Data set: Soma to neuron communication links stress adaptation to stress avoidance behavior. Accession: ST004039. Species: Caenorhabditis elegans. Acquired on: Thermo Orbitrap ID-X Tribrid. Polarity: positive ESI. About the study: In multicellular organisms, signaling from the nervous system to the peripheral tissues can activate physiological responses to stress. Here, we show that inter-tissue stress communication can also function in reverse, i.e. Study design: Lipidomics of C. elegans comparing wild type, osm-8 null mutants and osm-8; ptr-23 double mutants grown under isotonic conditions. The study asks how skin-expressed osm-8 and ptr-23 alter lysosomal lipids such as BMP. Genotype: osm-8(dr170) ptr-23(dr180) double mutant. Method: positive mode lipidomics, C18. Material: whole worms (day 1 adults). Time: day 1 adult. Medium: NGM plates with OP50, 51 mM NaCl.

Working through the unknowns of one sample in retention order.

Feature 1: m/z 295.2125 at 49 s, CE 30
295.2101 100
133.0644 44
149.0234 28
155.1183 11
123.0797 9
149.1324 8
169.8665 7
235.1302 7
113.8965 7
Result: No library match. No confident formula. Low-mass fragments fit 149.1324 C11H17+. The spectrum may be mixed.

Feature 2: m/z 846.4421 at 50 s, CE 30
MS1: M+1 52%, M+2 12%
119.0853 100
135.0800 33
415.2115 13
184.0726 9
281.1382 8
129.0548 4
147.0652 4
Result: Ion formula probably C48H64NO12+. This ion alone may not settle the call. Estimated probability 0.69.
Peak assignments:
  m/z 415.2115 C24H31O6+
  m/z 281.1382 C15H21O5+
  m/z 147.0652 C6H11O4+
  m/z 135.0800 C9H11O+
  m/z 129.0548 C6H9O3+
  m/z 119.0853 C9H11+

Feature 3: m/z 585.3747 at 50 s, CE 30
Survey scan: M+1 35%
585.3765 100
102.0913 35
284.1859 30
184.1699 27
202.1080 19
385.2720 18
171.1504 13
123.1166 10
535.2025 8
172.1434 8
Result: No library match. No confident formula. Low-mass fragments fit 123.1166 C9H15+, 102.0913 C5H12NO+.

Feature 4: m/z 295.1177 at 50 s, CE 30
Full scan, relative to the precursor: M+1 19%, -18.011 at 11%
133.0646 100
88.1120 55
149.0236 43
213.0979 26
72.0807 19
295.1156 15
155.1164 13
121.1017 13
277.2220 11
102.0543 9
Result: Ion formula probably C15H19O6+. This scan alone may not settle the call. Estimated probability 0.88.
Peak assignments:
  m/z 295.1156 C15H19O6+ precursor
  m/z 149.0236 C8H5O3+
  m/z 133.0646 C9H9O+
  m/z 121.1017 C9H13+

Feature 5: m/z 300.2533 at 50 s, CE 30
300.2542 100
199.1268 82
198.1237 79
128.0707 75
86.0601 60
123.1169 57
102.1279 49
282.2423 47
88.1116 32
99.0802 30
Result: Ion formula probably C17H34NO3+. Estimated probability 0.69. The spectrum may be mixed.
Peak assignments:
  m/z 300.2542 C17H34NO3+ precursor
  m/z 282.2423 C17H32NO2+
  m/z 128.0707 C6H10NO2+
  m/z 123.1169 C9H15+
  m/z 102.1279 C6H16N+
  m/z 99.0802 C6H11O+
  m/z 88.1116 C5H14N+
  m/z 86.0601 C4H8NO+

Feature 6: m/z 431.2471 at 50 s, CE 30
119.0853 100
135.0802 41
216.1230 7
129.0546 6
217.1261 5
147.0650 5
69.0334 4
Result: Ion formula probably C21H36NO8+. What was isolated is the M+1 isotope of that ion. Estimated probability 0.90.

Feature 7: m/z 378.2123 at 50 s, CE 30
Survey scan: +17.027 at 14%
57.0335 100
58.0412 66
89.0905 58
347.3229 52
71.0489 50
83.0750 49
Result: C17H32NO8+; most likely C17H28O8 as [M+NH4]+. No structure assigned. This scan alone may not settle the call. Estimated probability 0.86.
Peak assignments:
  m/z 71.0489 C4H7O+
  m/z 57.0335 C3H5O+
Structure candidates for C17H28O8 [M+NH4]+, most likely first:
  C(OCC(COCC1CO1)(COCC1CO1)COCC1CO1)C1CO1 0.34
  CCC(=O)OCC(COC(=O)CC)(COC(=O)CC)COC(=O)CC 0.05
  other 0.61

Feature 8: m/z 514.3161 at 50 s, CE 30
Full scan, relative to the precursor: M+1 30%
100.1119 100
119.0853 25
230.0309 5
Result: Ion formula probably C30H44NO6+. Estimated probability 0.78.
Peak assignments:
  m/z 119.0853 C9H11+
  m/z 100.1119 C6H14N+

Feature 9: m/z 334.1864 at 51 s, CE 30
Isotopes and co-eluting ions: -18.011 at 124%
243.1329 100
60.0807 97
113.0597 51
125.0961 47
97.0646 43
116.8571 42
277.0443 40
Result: The ion is C15H28NO7+. This scan alone may not settle the call. Estimated probability 0.95.
Peak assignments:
  m/z 125.0961 C8H13O+
  m/z 113.0597 C6H9O2+
  m/z 97.0646 C6H9O+

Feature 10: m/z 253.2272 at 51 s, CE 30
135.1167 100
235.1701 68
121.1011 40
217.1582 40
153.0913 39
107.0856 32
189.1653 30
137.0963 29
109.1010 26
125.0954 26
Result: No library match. No confident formula. Low-mass fragments fit 137.0963 C9H13O+, 135.1167 C10H15+, 121.1011 C9H13+, 109.1010 C8H13+, 107.0856 C8H11+.

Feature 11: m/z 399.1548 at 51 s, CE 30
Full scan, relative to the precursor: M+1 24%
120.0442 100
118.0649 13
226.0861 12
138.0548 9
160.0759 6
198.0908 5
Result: [M+H]+ of C21H22N2O6; best candidate, uncertain: Nc1ccccc1C(=O)OCC1OC(n2ccc3ccccc32)C(O)C(O)C1O. Estimated probability 0.66.
Peak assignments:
  m/z 226.0861 C14H12NO2+
  m/z 198.0908 C13H12NO+
  m/z 160.0759 C10H10NO+
  m/z 138.0548 C7H8NO2+
  m/z 120.0442 C7H6NO+
  m/z 118.0649 C8H8N+
Structure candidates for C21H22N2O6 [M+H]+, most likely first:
  Nc1ccccc1C(=O)OCC1OC(n2ccc3ccccc32)C(O)C(O)C1O 0.66
  other 0.34

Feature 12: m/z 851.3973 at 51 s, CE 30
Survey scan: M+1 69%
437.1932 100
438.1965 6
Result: Ion formula probably C48H60NaO12+. Estimated probability 0.73.
Peak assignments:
  m/z 437.1932 C24H30NaO6+

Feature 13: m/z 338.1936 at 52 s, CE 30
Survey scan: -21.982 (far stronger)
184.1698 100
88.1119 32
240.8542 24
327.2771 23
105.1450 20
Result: Tentatively COC(=O)CCC(=O)OCCN1C(C)(C)CC(O)CC1(C)C or a related isomer (C16H29NO5, [M+Na]+). This ion alone may not settle the call. Estimated probability 0.51.
Peak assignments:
  m/z 184.1698 C11H22NO+
  m/z 88.1119 C5H14N+

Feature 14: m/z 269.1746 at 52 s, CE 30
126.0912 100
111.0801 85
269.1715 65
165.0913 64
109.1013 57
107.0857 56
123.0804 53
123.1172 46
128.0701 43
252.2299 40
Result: The ion is C15H25O4+. This scan alone may not settle the call. Estimated probability 0.96. The spectrum may be mixed.
Peak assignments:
  m/z 269.1715 C15H25O4+ precursor
  m/z 165.0913 C10H13O2+
  m/z 123.1172 C9H15+
  m/z 123.0804 C8H11O+
  m/z 111.0801 C7H11O+
  m/z 109.1013 C8H13+
  m/z 107.0857 C8H11+

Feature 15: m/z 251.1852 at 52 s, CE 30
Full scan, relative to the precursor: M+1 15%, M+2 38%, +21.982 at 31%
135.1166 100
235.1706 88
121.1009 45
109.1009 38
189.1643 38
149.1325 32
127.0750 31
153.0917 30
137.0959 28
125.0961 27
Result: Ion formula probably C12H27O5+. Estimated probability 0.68.
Peak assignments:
  m/z 153.0917 C9H13O2+
  m/z 149.1325 C11H17+
  m/z 137.0959 C9H13O+
  m/z 135.1166 C10H15+
  m/z 127.0750 C7H11O2+
  m/z 125.0961 C8H13O+
  m/z 121.1009 C9H13+
  m/z 109.1009 C8H13+

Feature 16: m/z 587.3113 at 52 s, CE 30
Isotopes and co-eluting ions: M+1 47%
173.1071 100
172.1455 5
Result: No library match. Ranked ion formulas (unconfirmed): C35H43N2O6+ 0.49. Low-mass fragments fit 173.1071 C11H13N2+.

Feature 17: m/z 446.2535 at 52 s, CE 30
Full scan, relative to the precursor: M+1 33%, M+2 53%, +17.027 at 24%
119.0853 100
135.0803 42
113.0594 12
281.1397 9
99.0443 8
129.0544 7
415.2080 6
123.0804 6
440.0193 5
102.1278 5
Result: C25H36NO6+; most likely C25H32O6 as [M+NH4]+. No structure assigned. Estimated probability 0.87.
Peak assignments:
  m/z 135.0803 C9H11O+
  m/z 129.0544 C6H9O3+
  m/z 123.0804 C8H11O+
  m/z 119.0853 C9H11+
  m/z 113.0594 C6H9O2+
  m/z 99.0443 C5H7O2+
Structure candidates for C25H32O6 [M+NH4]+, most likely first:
  Cc1ccc(C2OC(C(O)CO)C3OC(c4ccc(C)c(C)c4)OC(C)C3O2)cc1C 0.13
  Cc1ccc(C2OC3COC(c4ccc(C(C)C)cc4)OC3C(C(O)CO)O2)cc1C 0.09
  Cc1ccc(C2OCC3OC(c4ccc(C(C)C)cc4)OC(C(O)CO)C3O2)cc1C 0.05
  other 0.73

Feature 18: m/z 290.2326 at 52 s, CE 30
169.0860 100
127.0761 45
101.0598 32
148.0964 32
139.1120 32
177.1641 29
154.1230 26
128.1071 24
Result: The ion is C15H32NO4+. This ion alone may not settle the call. Estimated probability 0.96. The spectrum may be mixed.
Peak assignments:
  m/z 177.1641 C13H21+
  m/z 154.1230 C9H16NO+
  m/z 148.0964 C6H14NO3+
  m/z 139.1120 C9H15O+
  m/z 128.1071 C7H14NO+
  m/z 127.0761 C7H11O2+
  m/z 101.0598 C5H9O2+

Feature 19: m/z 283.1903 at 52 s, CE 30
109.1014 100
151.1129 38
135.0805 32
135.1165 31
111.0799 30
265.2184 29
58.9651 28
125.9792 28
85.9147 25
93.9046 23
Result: The ion is C16H27O4+. This scan alone may not settle the call. Estimated probability 0.95. The spectrum may be mixed.
Peak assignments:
  m/z 135.1165 C10H15+
  m/z 135.0805 C9H11O+
  m/z 111.0799 C7H11O+
  m/z 109.1014 C8H13+

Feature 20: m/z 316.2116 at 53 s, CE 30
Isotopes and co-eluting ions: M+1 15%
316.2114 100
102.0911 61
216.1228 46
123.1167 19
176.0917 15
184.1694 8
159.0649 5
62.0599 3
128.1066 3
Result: Tentatively COC(=O)CCC(=O)OCCN1C(C)(C)CC(O)CC1(C)C or a related isomer (C16H29NO5, [M+H]+). Estimated probability 0.52.
Peak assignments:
  m/z 316.2114 C16H30NO5+ precursor
  m/z 216.1228 C10H18NO4+
  m/z 184.1694 C11H22NO+
  m/z 176.0917 C7H14NO4+
  m/z 159.0649 C7H11O4+
  m/z 128.1066 C7H14NO+
  m/z 123.1167 C9H15+
  m/z 102.0911 C5H12NO+
  m/z 62.0599 C2H8NO+
Structure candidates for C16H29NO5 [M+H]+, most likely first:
  COC(=O)CCC(=O)OCCN1C(C)(C)CC(O)CC1(C)C 0.33
  C=C(CC(=O)OC)OOCCN1C(C)(C)CC(O)CC1(C)C 0.13
  CC1(C)CC(O)CC(C)(C)N1CCOC(=O)CCCC(=O)O (in silico) 0.04
  other 0.50

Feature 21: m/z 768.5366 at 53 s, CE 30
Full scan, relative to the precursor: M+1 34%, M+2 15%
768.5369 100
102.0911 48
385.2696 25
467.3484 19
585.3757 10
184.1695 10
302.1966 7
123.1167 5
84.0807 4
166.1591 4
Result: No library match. No confident formula. Low-mass fragments fit 166.1591 C11H20N+, 123.1167 C9H15+, 102.0911 C5H12NO+, 84.0807 C5H10N+.

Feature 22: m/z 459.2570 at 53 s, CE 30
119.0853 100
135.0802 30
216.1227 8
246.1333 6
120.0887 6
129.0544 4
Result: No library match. No confident formula. Low-mass fragments fit 135.0802 C9H11O+, 119.0853 C9H11+.

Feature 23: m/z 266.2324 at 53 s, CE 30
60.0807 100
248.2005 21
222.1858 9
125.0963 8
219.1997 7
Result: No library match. No confident formula. Low-mass fragments fit 60.0807 C3H10N+. The spectrum may be mixed.

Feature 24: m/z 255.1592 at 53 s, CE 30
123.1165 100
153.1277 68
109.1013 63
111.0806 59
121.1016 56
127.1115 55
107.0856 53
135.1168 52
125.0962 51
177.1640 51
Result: C14H23O4+; most likely C14H22O4 as [M+H]+. No structure assigned. Estimated probability 0.85. The spectrum may be mixed.
Peak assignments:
  m/z 177.1640 C13H21+
  m/z 153.1277 C10H17O+
  m/z 135.1168 C10H15+
  m/z 127.1115 C8H15O+
  m/z 125.0962 C8H13O+
  m/z 123.1165 C9H15+
  m/z 121.1016 C9H13+
  m/z 111.0806 C7H11O+
  m/z 109.1013 C8H13+
  m/z 107.0856 C8H11+

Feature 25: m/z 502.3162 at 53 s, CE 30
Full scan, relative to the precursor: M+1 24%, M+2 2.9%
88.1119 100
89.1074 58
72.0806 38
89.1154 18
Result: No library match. No confident formula. Low-mass fragments fit 89.1074 C4H13N2+, 88.1119 C5H14N+, 72.0806 C4H10N+.

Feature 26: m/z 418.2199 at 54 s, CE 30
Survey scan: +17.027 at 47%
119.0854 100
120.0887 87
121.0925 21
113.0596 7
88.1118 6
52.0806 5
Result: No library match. No confident formula. Low-mass fragments fit 119.0854 C9H11+, 113.0596 C6H9O2+, 88.1118 C5H14N+.

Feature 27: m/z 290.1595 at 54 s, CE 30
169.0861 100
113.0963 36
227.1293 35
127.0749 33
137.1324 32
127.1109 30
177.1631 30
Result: C13H24NO6+; most likely C13H20O6 as [M+NH4]+. No structure assigned. This scan alone may not settle the call. Estimated probability 0.79. The spectrum may be mixed.
Peak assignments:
  m/z 169.0861 C9H13O3+
  m/z 137.1324 C10H17+
  m/z 127.1109 C8H15O+
  m/z 127.0749 C7H11O2+
  m/z 113.0963 C7H13O+

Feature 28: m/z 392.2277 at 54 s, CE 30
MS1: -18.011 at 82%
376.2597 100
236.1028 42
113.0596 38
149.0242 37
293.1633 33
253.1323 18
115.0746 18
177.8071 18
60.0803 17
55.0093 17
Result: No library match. No confident formula. Low-mass fragments fit 113.0596 C6H9O2+, 60.0803 C3H10N+.

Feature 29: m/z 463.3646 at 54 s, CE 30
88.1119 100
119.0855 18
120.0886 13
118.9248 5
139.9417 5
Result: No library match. No confident formula. Low-mass fragments fit 119.0855 C9H11+, 88.1119 C5H14N+.

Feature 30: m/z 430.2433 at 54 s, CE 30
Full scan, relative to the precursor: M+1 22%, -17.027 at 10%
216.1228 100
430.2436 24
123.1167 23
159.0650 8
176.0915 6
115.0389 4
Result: [M+H]+ of C21H35NO8, probably COC(=O)CCC(=O)OCCN1C(C)(C)CC(OC(=O)CCC(=O)OC)CC1(C)C. Likely class: Carboxylic acids and derivatives. Estimated probability 0.77.
Peak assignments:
  m/z 430.2436 C21H36NO8+ precursor
  m/z 216.1228 C10H18NO4+
  m/z 176.0915 C7H14NO4+
  m/z 159.0650 C7H11O4+ (piece *CCOC(=O)CCC(=O)OC)
  m/z 123.1167 C9H15+
  m/z 115.0389 C5H7O3+ (piece *C(=O)CCC(=O)OC)
Structure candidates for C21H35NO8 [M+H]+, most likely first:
  COC(=O)CCC(=O)OCCN1C(C)(C)CC(OC(=O)CCC(=O)OC)CC1(C)C 0.77
  other 0.23
